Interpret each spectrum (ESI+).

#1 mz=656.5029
strong (>30%): 225.075 [C11H13O5+] 207.065 [C11H11O4+]
medium (5-30%): 226.076 243.083 161.056 588.537 179.068 264.124 [C14H18NO4+] 317.204 197.084
-> Ion formula probably C37H70NO8+. A better scan would help confirm this. Elutes at 11.4 min.

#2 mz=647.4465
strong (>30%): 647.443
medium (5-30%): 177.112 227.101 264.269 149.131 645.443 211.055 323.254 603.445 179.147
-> Ion formula probably C36H64NaO8+. This ion alone may not settle the call. Elutes at 11.1 min.

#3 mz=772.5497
strong (>30%): 184.071
medium (5-30%): 194.999 644.528 711.519 195.030 503.117 630.465 [C31H69NO9P+] 769.538 307.263 [C20H35O2+] 633.585
-> Ion formula probably C42H79NO9P+. Elutes at 10.8 min.

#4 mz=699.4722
strong (>30%): 184.072
medium (5-30%): 642.511 264.266 [C18H34N+] 641.513 682.560 104.105 525.294 [C28H46O7P+] 683.555 200.119 424.267
-> Ion formula probably C37H68N2O8P+. Elutes at 11.0 min.

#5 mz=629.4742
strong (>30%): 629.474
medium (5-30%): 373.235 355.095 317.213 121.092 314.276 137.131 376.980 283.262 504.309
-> Ion formula probably C37H66NaO6+. This ion alone may not settle the call. Elutes at 11.2 min.

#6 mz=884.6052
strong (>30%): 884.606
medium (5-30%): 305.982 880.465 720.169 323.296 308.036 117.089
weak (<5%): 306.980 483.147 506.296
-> The ion is C46H87NNaO13+. This ion alone may not settle the call. Elutes at 10.5 min.

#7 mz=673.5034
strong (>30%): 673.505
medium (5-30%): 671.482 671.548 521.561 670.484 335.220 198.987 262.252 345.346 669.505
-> Ion formula probably C39H70NaO7+. This ion alone may not settle the call. Elutes at 10.3 min.

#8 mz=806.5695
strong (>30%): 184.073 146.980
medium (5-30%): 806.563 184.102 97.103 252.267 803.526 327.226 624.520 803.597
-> Likely formula C46H80NO8P ([M+H]+, ion C46H81NO8P+). Elutes at 12.4 min.

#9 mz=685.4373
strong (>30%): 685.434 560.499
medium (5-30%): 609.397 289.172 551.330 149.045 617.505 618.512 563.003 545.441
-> Ion formula probably C42H63NaO4P+. This ion alone may not settle the call. Elutes at 12.9 min.

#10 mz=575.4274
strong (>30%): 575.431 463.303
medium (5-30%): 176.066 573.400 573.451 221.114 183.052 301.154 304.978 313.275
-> Ion formula probably C33H60NaO6+. A better scan would help confirm this. Elutes at 11.7 min.

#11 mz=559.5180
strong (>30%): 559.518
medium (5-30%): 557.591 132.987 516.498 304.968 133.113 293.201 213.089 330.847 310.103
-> Ion formula probably C34H68N2NaO2+. This ion alone may not settle the call. Elutes at 11.1 min.

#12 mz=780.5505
strong (>30%): 146.980 599.498 780.549 184.072 721.481 [C39H71NaO8P+ loss of C3H9N]
medium (5-30%): 645.543 597.487 722.478 666.478 725.555
-> Ion formula probably C42H80NNaO8P+. Likely class: Glycerophospholipids. Elutes at 11.2 min.

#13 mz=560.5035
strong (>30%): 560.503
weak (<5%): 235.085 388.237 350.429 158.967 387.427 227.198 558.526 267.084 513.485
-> Ion formula probably C34H67NNaO3+. This ion alone may not settle the call. Elutes at 12.6 min.

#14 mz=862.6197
strong (>30%): 520.507 [C34H66NO2+] 264.266 [C18H34N+] 521.508
medium (5-30%): 502.498 [C34H64NO+] 265.272 844.603 522.514 503.499 252.267 [C17H34N+]
weak (<5%): 490.497 [C33H64NO+]
-> Tentatively the lipid Hex2Cer 34:1;O2 (C46H87NO13, [M+H]+). Elutes at 10.4 min.

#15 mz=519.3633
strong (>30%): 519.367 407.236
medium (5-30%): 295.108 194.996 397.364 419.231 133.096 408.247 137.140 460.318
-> Ion formula probably C29H52NaO6+. A better scan would help confirm this. Elutes at 10.4 min.

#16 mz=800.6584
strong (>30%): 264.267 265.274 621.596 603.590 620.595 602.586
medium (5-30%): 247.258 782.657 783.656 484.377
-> Tentatively the lipid HexCer 40:1;O3 (C46H89NO9, [M+H]+). Elutes at 12.2 min.

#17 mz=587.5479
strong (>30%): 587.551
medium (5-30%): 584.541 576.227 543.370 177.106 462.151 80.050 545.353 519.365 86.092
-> The ion is C36H72N2NaO2+. This ion alone may not settle the call. Elutes at 10.6 min.

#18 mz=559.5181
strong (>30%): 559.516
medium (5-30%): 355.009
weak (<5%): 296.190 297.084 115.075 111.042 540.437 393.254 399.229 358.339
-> Ion formula probably C34H68N2NaO2+. This ion alone may not settle the call. Elutes at 10.6 min.

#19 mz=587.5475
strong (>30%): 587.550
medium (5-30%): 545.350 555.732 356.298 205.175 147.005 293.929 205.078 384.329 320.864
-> Ion formula probably C36H72N2NaO2+. This ion alone may not settle the call. Elutes at 11.6 min.

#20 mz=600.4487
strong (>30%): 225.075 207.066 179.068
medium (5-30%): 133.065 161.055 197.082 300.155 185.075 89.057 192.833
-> Ion formula probably C33H62NO8+. A better scan would help confirm this. Elutes at 10.3 min.

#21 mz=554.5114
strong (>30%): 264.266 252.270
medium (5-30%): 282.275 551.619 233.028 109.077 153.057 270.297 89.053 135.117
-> Likely the lipid Cer 34:1;O3 (C34H67NO4, [M+H]+). Elutes at 11.8 min.

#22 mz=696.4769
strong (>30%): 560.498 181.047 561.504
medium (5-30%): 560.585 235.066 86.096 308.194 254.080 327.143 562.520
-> By mass alone: 86.096 C5H12N+. Elutes at 12.8 min.

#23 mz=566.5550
strong (>30%): 264.268 [C18H34N+]
medium (5-30%): 282.277 [C18H36NO+] 265.271 252.270 [C17H34N+] 310.311 [C20H40NO+] 264.306 283.284 236.236 [C16H30N+] 311.314 253.273
-> Tentatively the lipid Cer 36:1;O2 (C36H71NO3, [M+H]+). Elutes at 11.1 min.

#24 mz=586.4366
strong (>30%): 474.312 [C30H40N3O2+] 418.247 [C26H32N3O2+] 530.376 [C34H48N3O2+ loss of C4H8] 475.314
medium (5-30%): 586.440 [C38H56N3O2+ (precursor)] 362.184 [C22H24N3O2+] 531.374 419.263 307.130 342.215 [C20H28N3O2+]
-> Ion formula probably C38H56N3O2+. A better scan would help confirm this. Elutes at 11.8 min.

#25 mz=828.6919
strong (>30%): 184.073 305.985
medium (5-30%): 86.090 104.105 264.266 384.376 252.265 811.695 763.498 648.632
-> Mass differences fit C6H12O6 to 648.632. By mass alone: 104.105 C5H14NO+. Often a marker: 104.105 (choline); isomers are possible. Elutes at 10.3 min.

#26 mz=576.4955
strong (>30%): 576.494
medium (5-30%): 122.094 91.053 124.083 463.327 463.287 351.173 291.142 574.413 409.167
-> The ion is C34H67NNaO4+. This ion alone may not settle the call. Elutes at 11.9 min.

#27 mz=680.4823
strong (>30%): 551.331 [C34H48O4P+] 607.397 495.268 [C30H40O4P+] 552.333 608.401 663.455 [C42H64O4P+ loss of NH3]
medium (5-30%): 664.459 439.202 [C26H32O4P+] 553.328 665.461
-> [M+NH4]+ of C42H63O4P, probably Tris(2,4-di-tert-butylphenyl)phosphate, CC(C)(C)c1ccc(OP(=O)(Oc2ccc(C(C)(C)C)cc2C(C)(C)C)Oc2ccc(C(C)(C)C)cc2C(C)(C)C)c(C(C)(C)C)c1. Likely class: Organic phosphoric acids and derivatives. Elutes at 12.9 min.
Ranked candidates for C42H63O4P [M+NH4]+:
Tris(2,4-di-tert-butylphenyl)phosphate, CC(C)(C)c1ccc(OP(=O)(Oc2ccc(C(C)(C)C)cc2C(C)(C)C)Oc2ccc(C(C)(C)C)cc2C(C)(C)C)c(C(C)(C)C)c1, p=0.75
something else, p=0.25

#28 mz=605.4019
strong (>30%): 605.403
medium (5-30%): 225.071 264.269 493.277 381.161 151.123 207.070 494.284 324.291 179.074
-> Ion formula probably C33H58NaO8+. A better scan would help confirm this. Elutes at 10.3 min.

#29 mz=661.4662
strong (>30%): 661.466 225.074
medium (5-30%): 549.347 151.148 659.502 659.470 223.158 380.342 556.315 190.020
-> Ion formula probably C37H66NaO8+. This ion alone may not settle the call. Elutes at 11.3 min.

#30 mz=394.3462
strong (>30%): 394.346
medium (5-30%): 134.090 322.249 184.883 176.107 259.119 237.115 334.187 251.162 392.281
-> The ion is C28H44N+. A better scan would help confirm this. Elutes at 10.6 min.

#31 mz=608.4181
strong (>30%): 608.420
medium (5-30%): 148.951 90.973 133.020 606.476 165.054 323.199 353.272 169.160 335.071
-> Ion formula probably C38H55N3NaO2+. This ion alone may not settle the call. Elutes at 11.8 min.

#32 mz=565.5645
strong (>30%): 282.278 [C18H36NO+] 310.311 [C20H40NO+] 283.280 327.337 [C20H43N2O+] 299.299
medium (5-30%): 311.312 309.327 [C20H41N2+] 281.288 310.356 481.013
-> Ion formula probably C36H73N2O2+. Elutes at 10.8 min.
Ranked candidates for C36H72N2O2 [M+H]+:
N-[2-(hexadecanoylamino)ethyl]octadecanamide, CCCCCCCCCCCCCCCCCC(=O)NCCNC(=O)CCCCCCCCCCCCCCC, p=0.37
N-[4-(hexadecanoylamino)butyl]hexadecanamide, CCCCCCCCCCCCCCCC(=O)NCCCCNC(=O)CCCCCCCCCCCCCCC, p=0.06
something else, p=0.57

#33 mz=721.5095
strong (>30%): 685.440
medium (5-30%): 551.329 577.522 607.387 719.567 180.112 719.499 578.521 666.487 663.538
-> Ion formula probably C44H70N2O4P+. This ion alone may not settle the call. Much of the strong signal is not assigned to this ion. Elutes at 12.9 min.

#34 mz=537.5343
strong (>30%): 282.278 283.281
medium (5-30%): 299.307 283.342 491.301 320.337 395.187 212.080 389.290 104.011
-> Ion formula probably C34H69N2O2+. Elutes at 10.6 min.

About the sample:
Organism listed for the study: Homo sapiens
Instrument: maXis
Preparation in this study: Sputum-derived communities cultured in tubes, sectioned by depth, extracted with solvent; LC-MS/MS on a Bruker maXis.
Run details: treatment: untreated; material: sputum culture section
Data set: 3D WinCF Tubes
